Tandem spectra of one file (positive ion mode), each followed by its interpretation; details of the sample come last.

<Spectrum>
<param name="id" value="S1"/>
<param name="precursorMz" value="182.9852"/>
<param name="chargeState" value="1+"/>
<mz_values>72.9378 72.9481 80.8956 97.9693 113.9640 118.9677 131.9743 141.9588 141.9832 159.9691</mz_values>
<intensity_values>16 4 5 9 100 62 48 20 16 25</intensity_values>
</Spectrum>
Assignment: Reads as iron adduct ion (FeC5H7N2O2+). Confidence 0.93. Elutes at 10.0 min.

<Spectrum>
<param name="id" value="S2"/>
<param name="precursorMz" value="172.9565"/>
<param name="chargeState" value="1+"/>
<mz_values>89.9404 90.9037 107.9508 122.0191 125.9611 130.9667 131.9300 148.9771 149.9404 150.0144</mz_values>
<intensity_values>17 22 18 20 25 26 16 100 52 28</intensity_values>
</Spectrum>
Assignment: Reads as inorganic or metal-containing ion. Confidence 0.80. Elutes at 10.0 min.

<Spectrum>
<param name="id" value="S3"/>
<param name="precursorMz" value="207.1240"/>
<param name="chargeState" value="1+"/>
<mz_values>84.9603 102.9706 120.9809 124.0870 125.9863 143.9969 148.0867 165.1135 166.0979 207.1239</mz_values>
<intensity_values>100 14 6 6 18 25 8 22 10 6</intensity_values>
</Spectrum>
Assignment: Composition C10H15N4O+; not identified further. This scan alone may not settle the call. Much of the strong signal is not assigned to this ion. Elutes at 10.0 min.

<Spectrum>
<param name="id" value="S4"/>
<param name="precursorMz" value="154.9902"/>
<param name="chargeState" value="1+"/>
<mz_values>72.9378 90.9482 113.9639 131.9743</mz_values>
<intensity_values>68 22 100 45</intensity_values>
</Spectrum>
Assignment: Reads as inorganic or metal-containing ion. Confidence 0.80. Elutes at 10.1 min.

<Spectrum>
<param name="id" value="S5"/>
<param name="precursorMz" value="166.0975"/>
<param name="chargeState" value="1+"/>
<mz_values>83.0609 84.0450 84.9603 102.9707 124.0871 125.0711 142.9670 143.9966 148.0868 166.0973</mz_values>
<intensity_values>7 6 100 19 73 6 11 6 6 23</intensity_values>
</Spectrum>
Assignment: Ion formula probably C8H12N3O+. Much of the strong signal is not assigned to this ion. Elutes at 10.1 min.

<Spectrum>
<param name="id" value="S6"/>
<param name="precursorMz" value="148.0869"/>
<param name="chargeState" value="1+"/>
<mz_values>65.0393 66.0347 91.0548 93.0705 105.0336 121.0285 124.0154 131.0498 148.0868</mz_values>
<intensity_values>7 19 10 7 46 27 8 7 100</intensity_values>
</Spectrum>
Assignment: Ion formula probably C8H10N3+. Elutes at 10.1 min.

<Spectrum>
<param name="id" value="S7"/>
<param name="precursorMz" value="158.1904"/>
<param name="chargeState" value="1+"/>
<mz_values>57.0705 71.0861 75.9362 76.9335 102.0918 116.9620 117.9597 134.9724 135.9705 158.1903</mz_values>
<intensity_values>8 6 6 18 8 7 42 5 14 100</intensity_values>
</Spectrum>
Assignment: Ion formula probably C10H24N+. Elutes at 10.1 min.

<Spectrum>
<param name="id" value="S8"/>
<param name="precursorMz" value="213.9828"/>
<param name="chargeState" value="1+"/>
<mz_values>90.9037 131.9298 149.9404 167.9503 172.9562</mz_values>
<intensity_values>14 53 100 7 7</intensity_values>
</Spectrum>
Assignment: Reads as inorganic or metal-containing ion. Confidence 0.80. Elutes at 10.2 min.

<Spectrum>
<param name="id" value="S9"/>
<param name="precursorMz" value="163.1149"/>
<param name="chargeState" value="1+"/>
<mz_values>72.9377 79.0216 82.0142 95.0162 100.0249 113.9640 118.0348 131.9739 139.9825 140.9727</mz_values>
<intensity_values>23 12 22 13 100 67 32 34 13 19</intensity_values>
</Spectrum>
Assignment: Ion formula probably C8H19OS+. The call may need more than this one scan. Much of the strong signal is not assigned to this ion. Elutes at 10.2 min.

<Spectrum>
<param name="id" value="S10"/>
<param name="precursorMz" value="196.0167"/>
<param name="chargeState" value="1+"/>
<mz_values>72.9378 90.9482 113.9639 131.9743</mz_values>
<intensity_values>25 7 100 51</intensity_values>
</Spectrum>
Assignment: Reads as inorganic or metal-containing ion. Confidence 0.80. Elutes at 10.2 min.

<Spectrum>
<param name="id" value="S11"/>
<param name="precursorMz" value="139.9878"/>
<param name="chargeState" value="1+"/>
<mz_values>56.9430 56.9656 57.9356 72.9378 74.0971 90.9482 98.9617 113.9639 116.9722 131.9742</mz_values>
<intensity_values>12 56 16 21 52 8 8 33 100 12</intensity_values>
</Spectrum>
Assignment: Reads as inorganic or metal-containing ion. Confidence 0.80. Elutes at 10.2 min.

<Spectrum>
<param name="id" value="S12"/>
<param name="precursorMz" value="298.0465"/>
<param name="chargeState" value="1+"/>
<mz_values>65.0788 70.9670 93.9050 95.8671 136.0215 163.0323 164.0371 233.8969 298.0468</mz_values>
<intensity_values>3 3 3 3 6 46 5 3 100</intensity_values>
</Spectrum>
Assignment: Likely formula C15H11N3S2 ([M+H]+, ion C15H12N3S2+). Confidence 0.89. Elutes at 10.2 min.
Assigned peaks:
298.0468: C15H12N3S2+ precursor
163.0323: C8H7N2S+
136.0215: C7H6NS+

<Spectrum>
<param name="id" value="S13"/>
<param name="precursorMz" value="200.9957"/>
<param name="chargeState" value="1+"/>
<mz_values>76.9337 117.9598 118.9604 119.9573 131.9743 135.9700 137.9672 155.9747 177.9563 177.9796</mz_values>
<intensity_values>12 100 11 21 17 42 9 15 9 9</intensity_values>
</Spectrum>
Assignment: Reads as inorganic or metal-containing ion. Confidence 0.80. Elutes at 10.2 min.

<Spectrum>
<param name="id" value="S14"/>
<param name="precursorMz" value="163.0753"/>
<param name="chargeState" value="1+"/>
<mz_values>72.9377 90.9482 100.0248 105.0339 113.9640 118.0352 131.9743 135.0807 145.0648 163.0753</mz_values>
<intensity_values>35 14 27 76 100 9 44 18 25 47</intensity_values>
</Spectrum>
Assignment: Ion formula probably C10H11O2+. Much of the strong signal is not assigned to this ion. Elutes at 10.3 min.

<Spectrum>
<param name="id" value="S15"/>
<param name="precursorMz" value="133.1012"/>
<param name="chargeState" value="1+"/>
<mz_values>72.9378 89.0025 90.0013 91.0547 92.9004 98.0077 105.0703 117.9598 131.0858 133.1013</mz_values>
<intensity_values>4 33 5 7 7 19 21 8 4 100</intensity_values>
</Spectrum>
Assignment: Composition C10H13+; not identified further. Elutes at 10.3 min.

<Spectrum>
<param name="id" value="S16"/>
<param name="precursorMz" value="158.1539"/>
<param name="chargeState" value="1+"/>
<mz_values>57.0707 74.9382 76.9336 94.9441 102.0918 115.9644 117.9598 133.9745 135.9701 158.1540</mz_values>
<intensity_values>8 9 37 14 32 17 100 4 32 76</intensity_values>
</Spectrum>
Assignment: Ion formula probably C9H20NO+. Much of the strong signal is not assigned to this ion. Elutes at 10.3 min.

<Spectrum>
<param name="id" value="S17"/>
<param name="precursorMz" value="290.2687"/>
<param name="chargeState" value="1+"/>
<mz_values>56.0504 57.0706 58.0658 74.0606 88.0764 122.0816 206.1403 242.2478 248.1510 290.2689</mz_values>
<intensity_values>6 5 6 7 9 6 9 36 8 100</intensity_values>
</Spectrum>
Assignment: Likely formula C16H35NO3 ([M+H]+, ion C16H36NO3+). Confidence 0.84. Elutes at 10.3 min.
Assigned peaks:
290.2689: C16H36NO3+ precursor
242.2478: C15H32NO+
122.0816: C4H12NO3+
88.0764: C4H10NO+
74.0606: C3H8NO+
58.0658: C3H8N+
57.0706: C4H9+
56.0504: C3H6N+
Structure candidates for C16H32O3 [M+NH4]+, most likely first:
16-hydroxypalmitic acid, O=C(O)CCCCCCCCCCCCCCCO: 0.13
not listed: 0.87

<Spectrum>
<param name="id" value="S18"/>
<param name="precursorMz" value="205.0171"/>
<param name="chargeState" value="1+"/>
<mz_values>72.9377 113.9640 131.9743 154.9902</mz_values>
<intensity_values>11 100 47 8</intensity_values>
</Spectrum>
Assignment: Reads as inorganic or metal-containing ion. Confidence 0.80. Elutes at 10.3 min.

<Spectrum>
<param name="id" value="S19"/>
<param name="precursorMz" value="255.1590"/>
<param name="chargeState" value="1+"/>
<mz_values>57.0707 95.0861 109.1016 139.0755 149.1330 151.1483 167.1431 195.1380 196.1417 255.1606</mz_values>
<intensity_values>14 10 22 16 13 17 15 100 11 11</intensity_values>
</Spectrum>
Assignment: Likely formula C14H22O4 ([M+H]+, ion C14H23O4+). Confidence 0.88. Elutes at 10.3 min.
Assigned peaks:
255.1606: C14H23O4+ precursor
195.1380: C12H19O2+
167.1431: C11H19O+
151.1483: C11H19+
149.1330: C11H17+
139.0755: C8H11O2+
109.1016: C8H13+
95.0861: C7H11+
57.0707: C4H9+

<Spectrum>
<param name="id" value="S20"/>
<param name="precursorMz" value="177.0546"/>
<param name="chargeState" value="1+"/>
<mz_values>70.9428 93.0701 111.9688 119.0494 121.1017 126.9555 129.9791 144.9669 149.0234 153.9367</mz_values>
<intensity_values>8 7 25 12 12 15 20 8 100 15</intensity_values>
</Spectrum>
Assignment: Ion formula probably C10H9O3+. Confidence 0.71. Elutes at 10.4 min.
Assigned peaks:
149.0234: C8H5O3+
119.0494: C8H7O+
93.0701: C7H9+
Structure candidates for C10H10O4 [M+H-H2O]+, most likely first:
Monoethyl phthalate, CCOC(=O)c1ccccc1C(=O)O: 0.30
not listed: 0.70

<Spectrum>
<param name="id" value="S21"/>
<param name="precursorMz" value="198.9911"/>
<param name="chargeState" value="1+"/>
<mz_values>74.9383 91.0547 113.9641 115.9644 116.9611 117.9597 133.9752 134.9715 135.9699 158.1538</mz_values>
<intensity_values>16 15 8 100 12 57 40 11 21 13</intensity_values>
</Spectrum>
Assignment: Reads as inorganic or metal-containing ion. Confidence 0.80. Elutes at 10.4 min.

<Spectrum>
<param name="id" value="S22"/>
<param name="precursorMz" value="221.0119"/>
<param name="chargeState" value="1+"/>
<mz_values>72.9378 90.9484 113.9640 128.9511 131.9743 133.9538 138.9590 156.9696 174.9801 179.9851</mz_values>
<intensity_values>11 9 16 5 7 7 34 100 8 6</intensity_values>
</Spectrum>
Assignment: Reads as inorganic or metal-containing ion. Confidence 0.80. Elutes at 10.5 min.

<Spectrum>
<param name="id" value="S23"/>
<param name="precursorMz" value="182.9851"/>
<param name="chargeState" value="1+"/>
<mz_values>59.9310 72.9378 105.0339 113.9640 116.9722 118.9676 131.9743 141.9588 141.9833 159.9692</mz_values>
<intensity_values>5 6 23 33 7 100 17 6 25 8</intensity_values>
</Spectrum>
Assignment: Reads as inorganic or metal-containing ion. Confidence 0.80. Elutes at 10.5 min.

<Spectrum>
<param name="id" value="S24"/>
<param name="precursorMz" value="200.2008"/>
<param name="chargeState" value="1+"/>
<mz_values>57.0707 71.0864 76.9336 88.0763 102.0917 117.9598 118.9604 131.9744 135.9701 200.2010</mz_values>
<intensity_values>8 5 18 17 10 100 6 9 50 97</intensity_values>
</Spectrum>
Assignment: Likely formula C12H25NO ([M+H]+, ion C12H26NO+). Much of the strong signal is not assigned to this ion. Elutes at 10.5 min.

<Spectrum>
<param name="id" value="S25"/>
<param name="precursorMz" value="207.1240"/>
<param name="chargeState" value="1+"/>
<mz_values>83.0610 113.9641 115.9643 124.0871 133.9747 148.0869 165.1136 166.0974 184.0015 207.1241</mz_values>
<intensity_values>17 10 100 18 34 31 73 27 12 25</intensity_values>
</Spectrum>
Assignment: Composition C10H15N4O+; not identified further. Confidence 0.95. Elutes at 10.5 min.
Assigned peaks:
207.1241: C10H15N4O+ precursor
166.0974: C8H12N3O+
165.1136: C8H13N4+
148.0869: C8H10N3+
124.0871: C6H10N3+
83.0610: C4H7N2+

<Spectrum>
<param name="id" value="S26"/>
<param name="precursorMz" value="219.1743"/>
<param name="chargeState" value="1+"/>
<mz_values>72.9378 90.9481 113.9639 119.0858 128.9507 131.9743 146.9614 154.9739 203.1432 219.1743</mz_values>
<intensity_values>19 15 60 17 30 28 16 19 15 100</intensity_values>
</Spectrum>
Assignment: Reads as inorganic or metal-containing ion. Confidence 0.80. Elutes at 10.6 min.

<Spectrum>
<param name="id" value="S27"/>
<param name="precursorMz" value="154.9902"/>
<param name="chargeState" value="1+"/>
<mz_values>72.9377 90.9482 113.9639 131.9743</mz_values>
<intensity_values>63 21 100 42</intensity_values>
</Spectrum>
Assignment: Reads as inorganic or metal-containing ion. Confidence 0.80. Elutes at 10.6 min.

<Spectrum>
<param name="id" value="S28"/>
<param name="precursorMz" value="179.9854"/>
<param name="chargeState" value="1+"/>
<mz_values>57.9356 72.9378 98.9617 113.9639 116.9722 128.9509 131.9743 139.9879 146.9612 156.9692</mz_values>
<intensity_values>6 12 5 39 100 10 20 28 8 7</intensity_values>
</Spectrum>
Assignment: Reads as iron adduct ion (FeC5H6N3O+). Confidence 0.97. Elutes at 10.6 min.

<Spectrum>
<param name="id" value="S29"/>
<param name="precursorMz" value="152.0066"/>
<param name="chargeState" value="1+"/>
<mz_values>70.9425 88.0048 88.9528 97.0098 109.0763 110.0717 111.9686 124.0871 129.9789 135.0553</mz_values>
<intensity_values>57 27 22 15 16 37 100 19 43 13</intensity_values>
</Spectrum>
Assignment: Composition C3H3N3NaO3+; not identified further. Another ion of the same compound would help confirm this. Much of the strong signal is not assigned to this ion. Elutes at 10.6 min.

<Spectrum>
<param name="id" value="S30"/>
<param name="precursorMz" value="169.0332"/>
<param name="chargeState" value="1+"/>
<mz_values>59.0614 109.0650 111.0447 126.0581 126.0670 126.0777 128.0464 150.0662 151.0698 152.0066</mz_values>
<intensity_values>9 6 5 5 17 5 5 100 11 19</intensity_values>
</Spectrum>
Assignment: Ion formula probably C3H6N4NaO3+. The call may need more than this one scan. Much of the strong signal is not assigned to this ion. Elutes at 10.6 min.

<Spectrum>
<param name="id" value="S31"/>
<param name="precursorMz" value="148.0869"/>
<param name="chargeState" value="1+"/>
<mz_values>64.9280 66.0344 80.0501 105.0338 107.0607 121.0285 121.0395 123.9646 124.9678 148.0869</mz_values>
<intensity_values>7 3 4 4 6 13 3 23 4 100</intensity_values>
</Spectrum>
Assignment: Likely formula C8H9N3 ([M+H]+, ion C8H10N3+). Elutes at 10.6 min.

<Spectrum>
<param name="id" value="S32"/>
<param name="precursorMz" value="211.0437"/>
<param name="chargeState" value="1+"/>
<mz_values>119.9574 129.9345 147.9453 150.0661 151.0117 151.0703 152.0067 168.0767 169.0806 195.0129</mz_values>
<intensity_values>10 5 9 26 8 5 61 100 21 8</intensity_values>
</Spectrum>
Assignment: No formula scored well. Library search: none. Elutes at 10.7 min.

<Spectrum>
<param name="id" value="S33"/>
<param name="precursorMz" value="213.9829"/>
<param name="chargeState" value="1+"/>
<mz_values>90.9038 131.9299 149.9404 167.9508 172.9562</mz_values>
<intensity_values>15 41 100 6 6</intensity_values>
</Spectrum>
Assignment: Reads as inorganic or metal-containing ion. Confidence 0.80. Elutes at 10.7 min.

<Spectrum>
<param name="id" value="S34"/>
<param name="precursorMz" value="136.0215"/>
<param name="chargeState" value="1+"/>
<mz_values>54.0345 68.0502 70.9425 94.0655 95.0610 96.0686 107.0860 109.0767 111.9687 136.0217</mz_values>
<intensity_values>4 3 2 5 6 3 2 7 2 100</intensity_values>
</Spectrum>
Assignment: No formula scored well. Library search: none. Elutes at 10.7 min.

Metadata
Mass spectrometer: Q Exactive
Run type: blank
Method: C18 RP UHPLC, Q Exactive, positive mode
Study: Lab Serum Samples 11122019
MassIVE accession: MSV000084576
